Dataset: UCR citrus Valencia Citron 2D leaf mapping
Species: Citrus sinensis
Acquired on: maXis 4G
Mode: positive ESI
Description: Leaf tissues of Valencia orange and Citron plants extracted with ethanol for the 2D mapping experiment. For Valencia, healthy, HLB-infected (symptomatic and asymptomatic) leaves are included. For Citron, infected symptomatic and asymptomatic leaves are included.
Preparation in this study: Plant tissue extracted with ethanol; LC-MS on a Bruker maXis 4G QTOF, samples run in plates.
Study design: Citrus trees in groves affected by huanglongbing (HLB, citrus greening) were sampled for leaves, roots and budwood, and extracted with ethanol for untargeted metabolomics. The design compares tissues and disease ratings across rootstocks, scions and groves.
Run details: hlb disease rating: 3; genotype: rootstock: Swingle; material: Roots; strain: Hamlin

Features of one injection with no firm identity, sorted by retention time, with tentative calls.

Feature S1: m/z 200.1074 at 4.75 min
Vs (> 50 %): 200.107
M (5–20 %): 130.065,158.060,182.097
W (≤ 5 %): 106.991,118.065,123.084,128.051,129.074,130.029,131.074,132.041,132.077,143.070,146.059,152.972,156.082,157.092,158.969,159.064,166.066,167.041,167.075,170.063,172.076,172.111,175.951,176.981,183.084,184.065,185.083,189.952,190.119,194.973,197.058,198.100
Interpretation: C13H14NO+; most likely C13H13NO as [M+H]+. No structure assigned. This scan alone may not settle the call. Estimated probability 0.77.
Possible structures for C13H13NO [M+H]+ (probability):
1,2,3,4-Tetrahydro-acridin-9-ol, Oc1c2c(nc3ccccc13)CCCC2, p=0.12
3-(3'-Methyl-2'-butenylidene)-2-indolinone, CC(C)=CC=C1C(=O)Nc2ccccc21, p=0.12
C=C1CC2(C)c3ccccc3NC(=O)C12, p=0.04
none of these, p=0.72
Peaks:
118.065 C8H8N+ (C5H6O lost)
130.065 C9H8N+ (C4H6O lost)
146.059 C9H8NO+ (C4H6 lost)
158.060 C10H8NO+ (C3H6 lost)
166.066 C12H8N+ (CH6O lost)
172.076 C11H10NO+ (C2H4 lost)
182.097 C13H12N+ (H2O lost)
185.083 C12H11NO+•
200.107 C13H14NO+ precursor

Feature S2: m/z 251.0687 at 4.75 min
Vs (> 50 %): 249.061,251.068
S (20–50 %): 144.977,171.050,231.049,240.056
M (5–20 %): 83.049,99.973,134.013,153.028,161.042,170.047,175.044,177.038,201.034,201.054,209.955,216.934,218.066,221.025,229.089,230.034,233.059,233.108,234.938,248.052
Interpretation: Ion formula C14H12NaO3+; adduct and structure open. Another ion of the same compound would help confirm this. Much of the strong signal is not assigned to this ion.

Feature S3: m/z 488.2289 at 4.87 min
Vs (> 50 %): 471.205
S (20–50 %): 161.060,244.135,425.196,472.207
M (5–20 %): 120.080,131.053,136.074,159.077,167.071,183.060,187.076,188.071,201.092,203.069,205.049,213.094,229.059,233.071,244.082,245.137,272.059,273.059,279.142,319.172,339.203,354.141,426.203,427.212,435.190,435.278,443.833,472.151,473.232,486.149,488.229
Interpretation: Tentative composition C26H34NO8+.

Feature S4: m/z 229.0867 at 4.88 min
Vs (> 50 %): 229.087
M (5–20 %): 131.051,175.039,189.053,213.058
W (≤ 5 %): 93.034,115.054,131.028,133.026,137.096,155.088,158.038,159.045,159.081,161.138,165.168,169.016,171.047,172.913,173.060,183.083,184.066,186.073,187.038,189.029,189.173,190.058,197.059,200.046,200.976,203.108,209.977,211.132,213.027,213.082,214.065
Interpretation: Ion formula C14H13O3+; adduct and structure open.

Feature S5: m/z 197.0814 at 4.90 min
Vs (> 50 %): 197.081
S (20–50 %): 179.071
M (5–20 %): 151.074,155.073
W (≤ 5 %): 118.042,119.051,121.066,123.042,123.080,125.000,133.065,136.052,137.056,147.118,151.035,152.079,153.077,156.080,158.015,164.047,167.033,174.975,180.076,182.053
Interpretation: C10H13O4+; most likely C10H12O4 as [M+H]+. No structure assigned. This scan alone may not settle the call. Estimated probability 0.87.
Possible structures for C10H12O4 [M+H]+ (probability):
Xanthoxylin, COc1cc(O)c(C(C)=O)c(OC)c1, p=0.21
2',6'-Dimethoxy-4'-hydroxyacetophenone, COc1cc(O)cc(OC)c1C(C)=O, p=0.05
Ebracteolata cpd B, COc1cc(O)c(C)c(O)c1C(C)=O, p=0.03
none of these, p=0.71
Peaks:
123.080 C8H11O+ (C2H2O3 lost)
133.065 C9H9O+ (CH2O2 + H2O lost)
179.071 C10H11O3+ (H2O lost)
197.081 C10H13O4+ precursor

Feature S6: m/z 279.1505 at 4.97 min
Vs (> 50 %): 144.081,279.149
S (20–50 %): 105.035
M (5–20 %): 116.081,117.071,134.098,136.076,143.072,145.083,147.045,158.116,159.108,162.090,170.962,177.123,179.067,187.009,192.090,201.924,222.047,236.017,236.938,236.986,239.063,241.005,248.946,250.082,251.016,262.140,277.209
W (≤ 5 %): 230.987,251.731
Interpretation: C18H19N2O+; most likely C18H18N2O as [M+H]+. No structure assigned. This scan alone may not settle the call. Estimated probability 0.77.
Possible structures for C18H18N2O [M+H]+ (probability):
N-[2-(1H-indol-3-yl)ethyl]-2-phenylacetamide, O=C(Cc1ccccc1)NCCc1c[nH]c2ccccc12, p=0.21
none of these, p=0.79
Peaks:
117.071 C9H9+ (C9H10N2O lost)
134.098 C9H12N+ (C9H7NO lost)
136.076 C8H10NO+ (C10H9N lost)
144.081 C10H10N+ (C8H9NO lost)
279.149 C18H19N2O+ precursor

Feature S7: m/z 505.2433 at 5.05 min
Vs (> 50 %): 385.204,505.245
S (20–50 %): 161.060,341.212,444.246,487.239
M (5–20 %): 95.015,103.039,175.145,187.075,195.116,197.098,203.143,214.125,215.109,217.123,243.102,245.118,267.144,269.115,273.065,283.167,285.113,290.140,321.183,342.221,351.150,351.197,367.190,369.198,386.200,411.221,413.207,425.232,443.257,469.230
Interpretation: Tentative composition C27H37O9+. This scan alone may not settle the call.

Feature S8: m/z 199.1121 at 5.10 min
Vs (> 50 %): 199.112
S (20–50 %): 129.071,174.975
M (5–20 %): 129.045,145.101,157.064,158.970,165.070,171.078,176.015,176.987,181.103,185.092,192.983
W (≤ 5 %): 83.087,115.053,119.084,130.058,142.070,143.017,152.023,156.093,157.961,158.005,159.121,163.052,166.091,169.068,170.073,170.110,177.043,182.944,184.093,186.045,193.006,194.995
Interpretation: Tentative composition C14H15O+. This scan alone may not settle the call.

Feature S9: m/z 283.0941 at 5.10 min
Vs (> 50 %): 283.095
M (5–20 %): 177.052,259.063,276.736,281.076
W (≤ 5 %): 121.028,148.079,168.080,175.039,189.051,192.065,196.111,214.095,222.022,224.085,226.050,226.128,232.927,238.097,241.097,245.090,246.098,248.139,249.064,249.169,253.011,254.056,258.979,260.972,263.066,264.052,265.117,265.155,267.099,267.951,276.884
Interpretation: Ion formula C15H16NaO4+; adduct and structure open. Another ion of the same compound would help confirm this.

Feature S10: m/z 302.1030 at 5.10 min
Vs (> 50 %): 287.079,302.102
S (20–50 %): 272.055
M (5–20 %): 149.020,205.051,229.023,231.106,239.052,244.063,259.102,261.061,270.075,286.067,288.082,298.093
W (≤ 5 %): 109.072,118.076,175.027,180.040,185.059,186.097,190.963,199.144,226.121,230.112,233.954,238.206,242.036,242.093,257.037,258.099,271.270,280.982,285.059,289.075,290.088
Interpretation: Tentative composition C16H16NO5+.

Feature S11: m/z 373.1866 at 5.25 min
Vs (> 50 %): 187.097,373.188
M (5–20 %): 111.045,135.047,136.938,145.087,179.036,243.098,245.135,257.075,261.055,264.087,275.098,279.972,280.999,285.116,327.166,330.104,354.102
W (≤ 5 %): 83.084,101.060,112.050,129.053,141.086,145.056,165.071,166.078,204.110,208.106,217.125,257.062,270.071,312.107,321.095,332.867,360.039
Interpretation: Tentative composition C18H29O8+. Estimated probability 0.57.
Peaks:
101.060 C5H9O2+
145.087 C7H13O3+
165.071 C13H9+
187.097 C9H15O4+ (C9H14O4 lost)
373.188 C18H29O8+ precursor

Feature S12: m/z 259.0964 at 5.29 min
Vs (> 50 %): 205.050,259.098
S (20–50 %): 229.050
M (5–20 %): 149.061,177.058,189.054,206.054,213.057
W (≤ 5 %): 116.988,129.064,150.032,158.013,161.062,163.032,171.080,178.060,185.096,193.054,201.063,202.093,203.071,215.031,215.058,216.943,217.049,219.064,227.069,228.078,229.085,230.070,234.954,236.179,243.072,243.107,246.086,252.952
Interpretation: Ion formula C15H15O4+; adduct and structure open. This scan alone may not settle the call. Estimated probability 0.96.
Possible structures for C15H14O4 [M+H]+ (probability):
5-Methoxyseselin, COc1cc2c(c3oc(=O)ccc13)C=CC(C)(C)O2, p=0.09
Alloxanthoxyletin, COc1cc2oc(=O)ccc2c2c1C=CC(C)(C)O2, p=0.06
none of these, p=0.85
Peaks:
171.080 C12H11O+ (C3H4O3 lost)
205.050 C11H9O4+ (C4H6 lost)
217.049 C12H9O4+ (C3H6 lost)
229.050 C13H9O4+ (C2H6 lost)
259.098 C15H15O4+ precursor

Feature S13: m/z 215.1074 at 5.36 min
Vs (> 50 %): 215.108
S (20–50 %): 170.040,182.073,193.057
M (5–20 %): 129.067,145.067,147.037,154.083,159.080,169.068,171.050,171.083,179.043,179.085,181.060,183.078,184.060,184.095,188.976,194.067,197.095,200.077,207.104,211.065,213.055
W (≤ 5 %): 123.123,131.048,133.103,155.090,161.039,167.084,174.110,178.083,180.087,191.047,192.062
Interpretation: Tentative composition C14H15O2+.

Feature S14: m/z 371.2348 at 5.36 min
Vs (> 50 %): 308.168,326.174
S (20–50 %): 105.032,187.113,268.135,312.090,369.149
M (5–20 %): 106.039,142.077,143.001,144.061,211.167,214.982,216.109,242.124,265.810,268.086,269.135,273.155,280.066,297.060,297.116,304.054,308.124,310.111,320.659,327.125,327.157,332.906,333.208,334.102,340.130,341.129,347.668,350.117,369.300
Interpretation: Tentative composition C22H31N2O3+. This scan alone may not settle the call. Much of the strong signal is not assigned to this ion.

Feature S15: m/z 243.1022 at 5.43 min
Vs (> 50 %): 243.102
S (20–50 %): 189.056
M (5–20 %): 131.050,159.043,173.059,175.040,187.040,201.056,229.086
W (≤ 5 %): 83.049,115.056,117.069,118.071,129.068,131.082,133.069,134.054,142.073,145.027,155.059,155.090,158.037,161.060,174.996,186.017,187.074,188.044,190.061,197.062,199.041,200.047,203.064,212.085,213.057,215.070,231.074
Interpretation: Ion formula C15H15O3+; adduct and structure open. This scan alone may not settle the call.

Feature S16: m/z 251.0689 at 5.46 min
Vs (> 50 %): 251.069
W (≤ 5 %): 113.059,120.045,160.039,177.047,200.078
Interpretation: Ion formula C14H12NaO3+; adduct and structure open. Another ion of the same compound would help confirm this.
